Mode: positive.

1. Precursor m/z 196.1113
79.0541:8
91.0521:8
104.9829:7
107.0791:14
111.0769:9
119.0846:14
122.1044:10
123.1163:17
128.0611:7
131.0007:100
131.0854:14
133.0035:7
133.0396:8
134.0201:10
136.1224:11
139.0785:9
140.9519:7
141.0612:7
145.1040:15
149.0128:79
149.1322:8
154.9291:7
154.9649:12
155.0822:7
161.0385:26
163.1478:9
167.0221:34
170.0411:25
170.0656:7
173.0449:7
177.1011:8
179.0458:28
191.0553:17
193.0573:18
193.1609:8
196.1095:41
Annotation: Low-mass fragments fit 131.0854 C10H11+, 79.0541 C6H7+. No formula scored well. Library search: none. Elutes at 8.2 min.

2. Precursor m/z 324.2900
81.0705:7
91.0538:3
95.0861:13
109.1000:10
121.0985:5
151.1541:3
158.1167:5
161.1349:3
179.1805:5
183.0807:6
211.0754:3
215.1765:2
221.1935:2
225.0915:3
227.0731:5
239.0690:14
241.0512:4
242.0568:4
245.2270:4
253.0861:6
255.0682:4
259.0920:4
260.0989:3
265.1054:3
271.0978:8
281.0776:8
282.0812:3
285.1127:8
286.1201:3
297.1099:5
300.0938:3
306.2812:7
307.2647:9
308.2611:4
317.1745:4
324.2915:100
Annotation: Ion formula C20H38NO2+; adduct and structure open. Elutes at 8.2 min.

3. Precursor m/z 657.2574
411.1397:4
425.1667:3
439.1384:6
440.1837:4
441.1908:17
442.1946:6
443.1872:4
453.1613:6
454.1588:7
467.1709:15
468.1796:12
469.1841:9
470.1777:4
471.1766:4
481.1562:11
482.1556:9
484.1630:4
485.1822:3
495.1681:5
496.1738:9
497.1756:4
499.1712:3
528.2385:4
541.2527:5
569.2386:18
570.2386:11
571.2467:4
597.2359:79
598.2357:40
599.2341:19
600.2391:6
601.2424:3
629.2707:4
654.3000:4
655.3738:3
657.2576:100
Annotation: Tentative composition C35H37N4O9+. This scan alone may not settle the call. Elutes at 8.4 min.

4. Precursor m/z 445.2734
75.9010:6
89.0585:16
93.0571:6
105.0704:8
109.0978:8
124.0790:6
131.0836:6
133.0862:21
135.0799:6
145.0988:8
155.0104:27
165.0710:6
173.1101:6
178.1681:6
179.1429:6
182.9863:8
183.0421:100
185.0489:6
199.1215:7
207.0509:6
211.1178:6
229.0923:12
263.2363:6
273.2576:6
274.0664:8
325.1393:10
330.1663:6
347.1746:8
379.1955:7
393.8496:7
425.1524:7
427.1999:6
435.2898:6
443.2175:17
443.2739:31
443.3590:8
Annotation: Low-mass fragments fit 133.0862 C6H13O3+, 105.0704 C8H9+. Commonly read as 133.0862 (polyethylene glycol unit), though other structures fit. No formula scored well. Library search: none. Elutes at 8.2 min.

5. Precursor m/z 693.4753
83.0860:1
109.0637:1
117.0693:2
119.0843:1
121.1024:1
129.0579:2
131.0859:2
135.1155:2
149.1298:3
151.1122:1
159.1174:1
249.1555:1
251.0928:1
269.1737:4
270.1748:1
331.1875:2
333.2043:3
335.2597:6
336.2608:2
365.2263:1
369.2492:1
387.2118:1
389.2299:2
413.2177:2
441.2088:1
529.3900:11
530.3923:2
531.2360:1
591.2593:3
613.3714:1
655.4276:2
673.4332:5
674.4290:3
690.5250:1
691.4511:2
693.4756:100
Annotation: Tentative composition C34H70NaO12+. Another ion of the same compound would help confirm this. Elutes at 8.3 min.

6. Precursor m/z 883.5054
79.0521:3
93.0693:12 [C7H9+]
95.0862:9 [C7H11+]
107.0861:3
117.0685:4
121.1027:5
123.0816:4
133.1004:5 [C10H13+]
135.1143:5
147.1161:12 [C11H15+]
161.1313:5
171.1183:10
193.1204:3
207.1369:16
261.2264:8
281.1756:71 [C16H25O4+]
282.1808:15
335.2566:45
336.2639:11
337.2656:3
469.1900:4
541.3895:100 [C34H53O5+]
542.3933:25
543.3912:10
559.4046:15
560.4066:11 [C34H56O6+•]
597.2485:5
598.2405:5
881.5061:4
Annotation: Ion C46H75O16+, likely [M+H]+ of C46H74O16; structure open. Confidence 0.82. Elutes at 8.4 min.

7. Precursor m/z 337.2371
81.0695:5 [C6H9+]
97.1027:3
105.0687:5
107.0853:5 [C8H11+]
117.0699:4
119.0853:5 [C9H11+]
121.1012:3
125.0967:8 [C8H13O+]
131.0844:5
135.0789:5
145.1006:3
153.0919:4
217.1419:7
223.1334:15 [C13H19O3+]
245.1891:4
251.1613:5
273.1873:9
291.1950:100 [C18H27O3+ (C2H6O lost)]
292.1978:18
319.2265:21 [C20H31O3+ (H2O lost)]
335.2582:8
337.2335:6 [C20H33O4+ precursor]
Annotation: Tentatively the lipid FA 18:4;O2 ethyl ester (C20H32O4, [M+H]+). Confidence 0.52. Elutes at 8.2 min.

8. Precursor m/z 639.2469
391.1897:5 [C25H27O4+]
392.2041:4
393.2021:5
406.2122:4 [C24H28N3O3+]
415.1841:4
421.2029:5 [C27H25N4O+]
434.2072:7 [C25H28N3O4+]
451.2149:8
459.1812:5 [C29H23N4O2+]
465.1931:14 [C28H25N4O3+]
466.1936:9
479.2043:15
480.2149:9
481.2073:4
491.2043:4
506.2079:7 [C31H28N3O4+]
507.2385:11
517.2237:13
518.2234:5
524.2375:4
535.2337:16
536.2286:6
537.2068:4
551.2196:9 [C33H31N2O6+ (C2H4N2O2 lost)]
552.2398:23 [C34H34NO6+ (CHN3O2 lost)]
553.2358:9
561.2094:4 [C30H31N3O8+•]
579.2242:11 [C33H31N4O6+ (C2H4O2 lost)]
580.2330:7
594.2354:4
608.2657:4
621.2286:5
621.2722:7
636.3013:8
637.3021:4
639.2468:100 [C35H35N4O8+ precursor]
Annotation: Ion C35H35N4O8+, likely [M+H]+ of C35H34N4O8; structure open. This scan alone may not settle the call. Confidence 0.81. Elutes at 8.4 min.

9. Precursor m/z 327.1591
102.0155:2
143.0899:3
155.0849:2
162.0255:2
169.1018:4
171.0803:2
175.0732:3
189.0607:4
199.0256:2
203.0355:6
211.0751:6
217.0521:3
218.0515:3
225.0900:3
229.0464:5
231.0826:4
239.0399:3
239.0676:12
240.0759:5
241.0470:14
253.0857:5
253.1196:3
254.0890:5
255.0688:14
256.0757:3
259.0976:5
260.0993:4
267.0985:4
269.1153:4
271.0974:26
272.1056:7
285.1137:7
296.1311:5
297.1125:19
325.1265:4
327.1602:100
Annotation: Ion formula C20H23O4+; adduct and structure open. This scan alone may not settle the call. Elutes at 8.4 min.

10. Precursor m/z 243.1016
102.0204:3
115.0520:6
129.0706:7 [C10H9+]
131.0480:16
132.0499:4
143.0505:8
143.0839:3
145.0643:6 [C10H9O+ (C5H6O2 lost)]
149.0575:3
154.0755:3
155.0842:5
158.0283:5
159.0437:12 [C10H7O2+ (C5H8O lost)]
161.0569:10
169.0992:4
171.0837:3
173.0537:3
175.0378:11
177.0533:7
179.0605:3
184.0792:3
185.0596:6 [C12H9O2+ (C3H6O lost)]
187.0410:20
189.0541:90 [C11H9O3+ (C4H6 lost)]
196.1071:3
199.0378:5
201.0540:16 [C12H9O3+ (C3H6 lost)]
203.0694:3
204.0840:4
211.0753:5 [C14H11O2+ (CH4O lost)]
212.0901:4
213.0546:8 [C13H9O3+ (C2H6 lost)]
215.0748:3
216.1113:3
225.0888:3
243.1015:100 [C15H15O3+ precursor]
Annotation: Ion C15H15O3+, likely [M+H]+ of C15H14O3; structure open. This scan alone may not settle the call. Confidence 0.71. Elutes at 8.2 min.
Candidates, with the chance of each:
  Auraptenol, C=C(C)C(O)Cc1c(OC)ccc2ccc(=O)oc12 as [M+H-H2O]+ 0.06
  Meranzin, COc1ccc2ccc(=O)oc2c1CC(O)C(C)(C)O as [M+H-2H2O]+ 0.05
  not listed 0.89

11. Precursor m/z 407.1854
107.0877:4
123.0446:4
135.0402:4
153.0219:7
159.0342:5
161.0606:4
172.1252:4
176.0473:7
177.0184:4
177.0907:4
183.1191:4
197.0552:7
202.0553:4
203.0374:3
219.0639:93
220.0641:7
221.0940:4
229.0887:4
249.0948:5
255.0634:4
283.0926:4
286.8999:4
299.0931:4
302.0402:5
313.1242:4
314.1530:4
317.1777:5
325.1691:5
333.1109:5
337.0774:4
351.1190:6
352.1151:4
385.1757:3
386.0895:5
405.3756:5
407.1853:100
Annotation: Tentative composition C25H27O5+. This scan alone may not settle the call. Elutes at 8.5 min.

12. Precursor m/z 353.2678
79.0534:4
81.0689:14 [C6H9+]
93.0702:11 [C7H9+]
95.0848:11 [C7H11+]
96.0895:3
105.0678:4
107.0861:8 [C8H11+]
109.1000:12
117.0695:3
119.0849:8 [C9H11+]
121.1018:8 [C9H13+]
123.1167:9 [C9H15+]
131.0841:6
133.1020:9 [C10H13+]
135.1162:17 [C10H15+]
145.1007:7 [C11H13+]
147.1171:5 [C11H15+]
149.1327:7 [C11H17+]
159.1169:9 [C12H15+]
161.1350:6
163.1505:11
173.1327:6 [C13H17+]
175.1490:4
177.1609:4
187.1487:5 [C14H19+]
233.2279:5
243.2118:23
244.2137:4
261.2210:100 [C18H29O+ (C3H8O3 lost)]
262.2229:17
279.2305:5
291.1935:20
292.1978:7
319.2288:5
335.2568:10 [C21H35O3+ (H2O lost)]
353.2679:58 [C21H37O4+ precursor]
Annotation: Ion C21H37O4+, likely [M+H]+ of C21H36O4; structure open. Likely class: Fatty Acyls. Confidence 0.87. Elutes at 8.2 min.

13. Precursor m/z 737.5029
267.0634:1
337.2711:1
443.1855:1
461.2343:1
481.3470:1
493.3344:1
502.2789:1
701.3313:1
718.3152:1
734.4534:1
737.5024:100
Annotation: Tentative composition C36H74NaO13+. Another ion of the same compound would help confirm this. Elutes at 8.3 min.

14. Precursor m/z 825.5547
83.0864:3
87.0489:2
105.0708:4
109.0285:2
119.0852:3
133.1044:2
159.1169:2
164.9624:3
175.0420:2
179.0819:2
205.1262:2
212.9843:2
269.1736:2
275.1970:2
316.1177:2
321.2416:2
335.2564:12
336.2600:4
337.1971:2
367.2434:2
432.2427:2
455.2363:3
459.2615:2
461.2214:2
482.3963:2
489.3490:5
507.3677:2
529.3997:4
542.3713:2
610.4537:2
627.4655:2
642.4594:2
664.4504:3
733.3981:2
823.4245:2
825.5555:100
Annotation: Low-mass fragments fit 159.1169 C12H15+, 119.0852 C9H11+, 109.0285 C6H5O2+. No formula scored well. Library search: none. Elutes at 8.3 min.

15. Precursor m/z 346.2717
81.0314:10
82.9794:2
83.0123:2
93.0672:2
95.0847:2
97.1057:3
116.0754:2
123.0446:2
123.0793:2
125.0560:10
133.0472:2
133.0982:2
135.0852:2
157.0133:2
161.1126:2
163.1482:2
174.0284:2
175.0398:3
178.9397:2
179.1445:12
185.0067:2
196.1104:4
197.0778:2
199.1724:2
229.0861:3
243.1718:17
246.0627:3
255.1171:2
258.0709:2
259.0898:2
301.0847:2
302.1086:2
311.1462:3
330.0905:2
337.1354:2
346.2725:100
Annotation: Ion formula C20H37NNaO2+; adduct and structure open. Another ion of the same compound would help confirm this. Elutes at 8.2 min.

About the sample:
Source: Citrus sinensis
Instrument: maXis 4G
Preparation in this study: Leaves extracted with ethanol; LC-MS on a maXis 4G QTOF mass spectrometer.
Method: maXis 4G LC-MS
Material: leaf
Extract: ethanol
Dataset: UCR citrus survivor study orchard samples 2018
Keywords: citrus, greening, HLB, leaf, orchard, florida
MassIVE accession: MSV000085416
